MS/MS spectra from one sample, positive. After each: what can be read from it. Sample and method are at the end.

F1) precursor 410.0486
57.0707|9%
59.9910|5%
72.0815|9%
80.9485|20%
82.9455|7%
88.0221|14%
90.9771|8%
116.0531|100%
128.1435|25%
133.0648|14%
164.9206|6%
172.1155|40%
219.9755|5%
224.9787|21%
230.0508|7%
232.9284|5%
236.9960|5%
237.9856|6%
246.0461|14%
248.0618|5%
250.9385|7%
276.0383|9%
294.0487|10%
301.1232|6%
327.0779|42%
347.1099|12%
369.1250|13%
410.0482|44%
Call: Low-mass fragments fit 128.1435 C8H18N+, 72.0815 C4H10N+, 57.0707 C4H9+. Formula candidates: C18H18Cl2N3O2S+, score 0.82. If right, neutral C18H17Cl2N3O2S, [M+H]+. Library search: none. Eluted at 3.2 min.

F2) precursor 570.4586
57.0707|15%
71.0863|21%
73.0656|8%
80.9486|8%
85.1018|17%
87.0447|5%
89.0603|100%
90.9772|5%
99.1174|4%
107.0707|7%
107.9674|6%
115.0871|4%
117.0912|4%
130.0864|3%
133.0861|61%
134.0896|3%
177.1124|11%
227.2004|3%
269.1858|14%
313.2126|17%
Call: Main product ions: 133.0861 C6H13O3+, 89.0603 C4H9O2+, 71.0863 C5H11+. Tentatively CCCCCCCCCCCCCOCCOCCOCCOCCOCCOCCOCCOCCO or a related isomer (C29H60O9, [M+NH4]+). Class: Organooxygen compounds. Eluted at 3.3 min.
Ranked candidates for C29H60O9 [M+NH4]+: CCCCCCCCCCCCCOCCOCCOCCOCCOCCOCCOCCOCCO (41%); CC(C)CCCCCCCCCCOCCOCCOCCOCCOCCOCCOCCOCCO (10%); other (49%)

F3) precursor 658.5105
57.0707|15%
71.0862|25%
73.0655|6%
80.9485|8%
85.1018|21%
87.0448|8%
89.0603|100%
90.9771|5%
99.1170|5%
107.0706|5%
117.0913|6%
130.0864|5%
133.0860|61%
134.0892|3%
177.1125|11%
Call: Fragments: 133.0860 C6H13O3+, 89.0603 C4H9O2+. Tentatively C13-Alcohol-10-ethoxylate, CCCCCCCCCCCCCOCCOCCOCCOCCOCCOCCOCCOCCOCCOCCO or a related isomer (C33H68O11, [M+NH4]+). Eluted at 3.2 min.
Ranked candidates for C33H68O11 [M+NH4]+: C13-Alcohol-10-ethoxylate, CCCCCCCCCCCCCOCCOCCOCCOCCOCCOCCOCCOCCOCCOCCO (38%); CC(C)CCCCCCCCCCOCCOCCOCCOCCOCCOCCOCCOCCOCCOCCO (4%); other (58%)

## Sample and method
Species: Mus musculus
Instrument: Q Exactive Plus
Treatment: imidacloprid
Strain: Neuro-2a
Material: cells
Project: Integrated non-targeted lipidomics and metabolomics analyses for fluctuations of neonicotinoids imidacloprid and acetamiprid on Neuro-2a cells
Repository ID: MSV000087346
